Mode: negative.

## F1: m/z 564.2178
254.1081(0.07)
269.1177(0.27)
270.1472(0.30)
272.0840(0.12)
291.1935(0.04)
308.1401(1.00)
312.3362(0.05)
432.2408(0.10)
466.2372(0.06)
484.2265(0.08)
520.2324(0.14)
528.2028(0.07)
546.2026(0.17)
Ranked ion formulas (unconfirmed): C31H35NO7P- 0.13. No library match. tR 65.5 min. CE 35.

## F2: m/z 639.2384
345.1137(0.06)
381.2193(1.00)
Ranked ion formulas (unconfirmed): C25H43N4O11S2- 0.14. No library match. tR 69.5 min. CE 35.

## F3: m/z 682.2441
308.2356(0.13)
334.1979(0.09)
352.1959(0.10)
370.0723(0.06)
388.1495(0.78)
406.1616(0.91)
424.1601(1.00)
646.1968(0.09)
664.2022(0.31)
Ranked ion formulas (unconfirmed): C23H45N3O18P- 0.16. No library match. tR 67.9 min. CE 35.

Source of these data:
Listed for the study as a whole: Petroselinum crispum, blank sample
Mass spectrometer: LTQ-FT (Thermo Fisher Scientific)
This injection: organism: Petroselinum crispum; tissue: root; cultivar: Paramount
Title: LC-MS analysis of parsley
